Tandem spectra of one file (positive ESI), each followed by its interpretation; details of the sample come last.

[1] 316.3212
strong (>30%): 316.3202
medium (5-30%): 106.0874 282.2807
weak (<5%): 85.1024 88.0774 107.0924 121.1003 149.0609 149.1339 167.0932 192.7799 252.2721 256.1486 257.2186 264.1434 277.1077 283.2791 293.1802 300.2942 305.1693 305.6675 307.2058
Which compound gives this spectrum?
Tentative composition C19H42NO2+. Retention 6.4 min.

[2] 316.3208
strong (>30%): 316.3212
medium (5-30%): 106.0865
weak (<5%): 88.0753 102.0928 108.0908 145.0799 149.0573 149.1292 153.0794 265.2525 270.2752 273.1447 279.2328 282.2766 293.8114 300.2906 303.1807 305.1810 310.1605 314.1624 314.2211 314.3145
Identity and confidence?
Composition C19H42NO2+; not identified further. Retention 6.4 min.

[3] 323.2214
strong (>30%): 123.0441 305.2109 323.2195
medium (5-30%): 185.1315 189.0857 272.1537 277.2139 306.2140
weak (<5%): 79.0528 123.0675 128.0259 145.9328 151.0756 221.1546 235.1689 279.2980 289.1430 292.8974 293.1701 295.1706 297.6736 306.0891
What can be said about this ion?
Precursor loses H2O to 305.2109. Fragment formulas: 305.2109 C19H29O3+, 151.0756 C9H11O2+, 123.0441 C7H7O2+. C19H31O4+; most likely C19H30O4 as [M+H]+. No structure assigned. Estimated probability 0.84. Retention 6.4 min.

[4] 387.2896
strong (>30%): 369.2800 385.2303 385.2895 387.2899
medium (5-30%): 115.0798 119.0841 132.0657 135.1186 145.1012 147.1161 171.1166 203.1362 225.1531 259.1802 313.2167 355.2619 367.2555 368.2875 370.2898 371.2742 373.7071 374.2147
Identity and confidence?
Precursor loses H2O to 369.2800. Fragment formulas: 369.2800 C25H37O2+, 355.2619 C24H35O2+, 171.1166 C13H15+, 147.1161 C11H15+. Composition C25H39O3+; not identified further. Retention 6.4 min.

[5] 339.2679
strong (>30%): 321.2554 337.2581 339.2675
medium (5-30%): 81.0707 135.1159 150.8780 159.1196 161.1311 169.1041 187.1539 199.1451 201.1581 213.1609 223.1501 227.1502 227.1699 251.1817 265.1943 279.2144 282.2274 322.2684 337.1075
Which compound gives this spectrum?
Fragments: 265.1943 C20H25+, 81.0707 C6H9+. Tentative composition C24H35O+. Retention 6.5 min.

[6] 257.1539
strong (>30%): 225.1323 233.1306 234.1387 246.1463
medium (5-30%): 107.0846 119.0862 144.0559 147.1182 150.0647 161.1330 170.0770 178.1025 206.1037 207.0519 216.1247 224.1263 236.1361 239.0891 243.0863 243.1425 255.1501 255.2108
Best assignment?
Fragments with one fitting formula: 161.1330 C12H17+, 119.0862 C9H11+. No formula scored well. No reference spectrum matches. Retention 6.5 min.

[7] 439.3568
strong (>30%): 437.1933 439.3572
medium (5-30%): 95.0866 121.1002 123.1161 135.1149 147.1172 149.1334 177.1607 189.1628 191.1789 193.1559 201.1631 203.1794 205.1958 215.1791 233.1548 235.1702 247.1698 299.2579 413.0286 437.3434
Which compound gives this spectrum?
Composition C30H47O2+; not identified further. A better scan would help confirm this. Estimated probability 0.97. Retention 6.6 min.

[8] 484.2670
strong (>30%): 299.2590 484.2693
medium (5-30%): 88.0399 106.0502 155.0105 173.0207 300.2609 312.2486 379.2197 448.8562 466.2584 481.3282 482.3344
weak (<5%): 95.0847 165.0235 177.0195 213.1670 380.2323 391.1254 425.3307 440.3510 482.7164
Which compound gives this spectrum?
Precursor loses H2O to 466.2584. Fragment formulas: 466.2584 C21H41NO8P+, 299.2590 C18H35O3+, 173.0207 C3H10O6P+, 155.0105 C3H8O5P+, 106.0502 C3H8NO3+, 88.0399 C3H6NO2+. A weak lead: LPS 15:0, C21H42NO9P, [M+H]+. Estimated probability 0.52. Retention 6.6 min.

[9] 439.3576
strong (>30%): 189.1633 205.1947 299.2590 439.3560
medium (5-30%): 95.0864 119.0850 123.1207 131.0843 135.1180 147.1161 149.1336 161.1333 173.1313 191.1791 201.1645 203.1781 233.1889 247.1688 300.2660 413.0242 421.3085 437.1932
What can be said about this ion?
Composition C30H47O2+; not identified further. A better scan would help confirm this. Retention 6.6 min.

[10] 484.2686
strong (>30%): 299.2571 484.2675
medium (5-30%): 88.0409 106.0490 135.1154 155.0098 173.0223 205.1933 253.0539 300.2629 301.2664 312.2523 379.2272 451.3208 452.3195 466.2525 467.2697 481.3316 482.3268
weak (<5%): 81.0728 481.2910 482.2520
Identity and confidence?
A weak lead: LPS 15:0, C21H42NO9P, [M+H]+. A better scan would help confirm this. Estimated probability 0.59. Retention 6.6 min.

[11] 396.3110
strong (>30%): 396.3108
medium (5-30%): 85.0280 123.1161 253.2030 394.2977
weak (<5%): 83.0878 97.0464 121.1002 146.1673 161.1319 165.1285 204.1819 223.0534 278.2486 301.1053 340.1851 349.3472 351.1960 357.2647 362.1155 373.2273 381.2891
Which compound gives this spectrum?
Fragments: 123.1161 C9H15+, 85.0280 C4H5O2+. Composition C23H42NO4+; not identified further. Retention 6.6 min.

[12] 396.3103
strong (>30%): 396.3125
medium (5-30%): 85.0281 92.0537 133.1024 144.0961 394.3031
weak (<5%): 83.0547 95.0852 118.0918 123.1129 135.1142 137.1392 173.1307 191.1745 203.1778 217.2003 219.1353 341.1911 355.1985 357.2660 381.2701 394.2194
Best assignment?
Fragment formulas: 95.0852 C7H11+, 85.0281 C4H5O2+. Tentative composition C23H42NO4+. Retention 6.6 min.

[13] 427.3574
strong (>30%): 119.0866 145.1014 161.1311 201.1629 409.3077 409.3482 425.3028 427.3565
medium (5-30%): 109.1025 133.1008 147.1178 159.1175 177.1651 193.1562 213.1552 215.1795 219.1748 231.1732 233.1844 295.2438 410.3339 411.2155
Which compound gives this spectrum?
Precursor loses H2O to 409.3482. Peaks explained: 409.3482 C29H45O+, 201.1629 C15H21+, 145.1014 C11H13+. Tentative composition C29H47O2+. Retention 6.6 min.

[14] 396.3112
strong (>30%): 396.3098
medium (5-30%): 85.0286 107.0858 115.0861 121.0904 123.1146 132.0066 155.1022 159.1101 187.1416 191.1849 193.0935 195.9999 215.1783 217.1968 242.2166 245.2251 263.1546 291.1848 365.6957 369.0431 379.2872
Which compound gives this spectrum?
Main product ions: 107.0858 C8H11+, 85.0286 C4H5O2+. Tentative composition C23H42NO4+. Retention 6.6 min.

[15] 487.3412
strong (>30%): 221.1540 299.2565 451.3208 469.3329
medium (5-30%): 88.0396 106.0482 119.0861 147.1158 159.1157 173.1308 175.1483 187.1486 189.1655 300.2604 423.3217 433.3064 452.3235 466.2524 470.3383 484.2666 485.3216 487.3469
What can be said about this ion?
Precursor loses 2 H2O to 451.3208. Peaks explained: 469.3329 C30H45O4+, 451.3208 C30H43O3+. C30H47O5+; most likely C30H46O5 as [M+H]+. No structure assigned. Estimated probability 0.80. Retention 6.6 min.

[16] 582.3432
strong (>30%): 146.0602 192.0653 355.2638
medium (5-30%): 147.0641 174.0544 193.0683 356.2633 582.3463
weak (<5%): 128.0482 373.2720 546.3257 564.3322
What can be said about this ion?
C34H48NO7+; most likely C34H47NO7 as [M+H]+. No structure assigned. Likely class: Steroids and steroid derivatives. A better scan would help confirm this. Estimated probability 0.89. Retention 6.6 min.
Candidates for C34H47NO7 [M+H]+, with the chance of each: 0.13 CC(CCC(=O)O)C1CCC2C3C(O)CC4CC(OC(=O)CC5C(=O)Nc6ccccc65)CCC4(C)C3CC(O)C12C (in silico); 0.87 not listed

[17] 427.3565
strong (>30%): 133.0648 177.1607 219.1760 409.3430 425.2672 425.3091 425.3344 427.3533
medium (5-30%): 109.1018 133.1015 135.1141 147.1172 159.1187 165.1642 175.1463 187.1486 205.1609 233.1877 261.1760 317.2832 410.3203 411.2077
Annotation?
Fragments with one fitting formula: 165.1642 C12H21+, 147.1172 C11H15+, 133.1015 C10H13+, 109.1018 C8H13+. No formula scored well. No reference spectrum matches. Retention 6.6 min.

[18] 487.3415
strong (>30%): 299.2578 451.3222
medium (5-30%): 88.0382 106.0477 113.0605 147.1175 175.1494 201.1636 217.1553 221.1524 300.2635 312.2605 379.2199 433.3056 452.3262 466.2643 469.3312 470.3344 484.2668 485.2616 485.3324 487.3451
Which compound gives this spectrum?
Precursor loses H2O to 469.3312, 2 H2O to 451.3222. Main product ions: 469.3312 C30H45O4+, 451.3222 C30H43O3+, 299.2578 C18H35O3+, 201.1636 C15H21+, 147.1175 C11H15+, 113.0605 C6H9O2+. C30H47O5+; most likely C30H46O5 as [M+H]+. No structure assigned. Estimated probability 0.80. Retention 6.7 min.

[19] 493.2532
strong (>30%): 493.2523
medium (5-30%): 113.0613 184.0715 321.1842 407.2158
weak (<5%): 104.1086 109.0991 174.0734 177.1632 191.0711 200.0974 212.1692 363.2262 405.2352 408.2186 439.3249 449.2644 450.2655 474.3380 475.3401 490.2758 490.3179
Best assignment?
Precursor loses CO2 to 449.2644. No formula scored well. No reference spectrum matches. Retention 6.7 min.

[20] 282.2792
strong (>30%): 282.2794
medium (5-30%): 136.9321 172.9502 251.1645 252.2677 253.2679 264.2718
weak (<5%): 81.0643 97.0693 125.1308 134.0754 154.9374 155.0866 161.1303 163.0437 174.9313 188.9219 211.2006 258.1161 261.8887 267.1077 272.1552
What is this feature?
Precursor loses CH2O to 252.2677. Tentative composition C18H36NO+. Retention 6.7 min.

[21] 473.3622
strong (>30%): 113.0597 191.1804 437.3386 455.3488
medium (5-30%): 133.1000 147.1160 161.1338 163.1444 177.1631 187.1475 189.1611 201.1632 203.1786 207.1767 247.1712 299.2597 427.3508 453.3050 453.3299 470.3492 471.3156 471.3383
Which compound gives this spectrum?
Fragments: 201.1632 C15H21+, 191.1804 C14H23+, 177.1631 C13H21+, 113.0597 C6H9O2+. Composition C30H49O4+; not identified further. Retention 6.7 min.

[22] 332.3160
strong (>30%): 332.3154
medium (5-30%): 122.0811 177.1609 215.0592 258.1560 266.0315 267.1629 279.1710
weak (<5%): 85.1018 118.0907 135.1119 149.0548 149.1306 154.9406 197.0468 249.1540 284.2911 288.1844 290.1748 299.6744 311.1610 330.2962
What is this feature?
Tentative composition C19H42NO3+. A better scan would help confirm this. Retention 6.7 min.

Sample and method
Instrument: maXis
Sample: run type: pooled QC
Title: CalTech murine model autism study
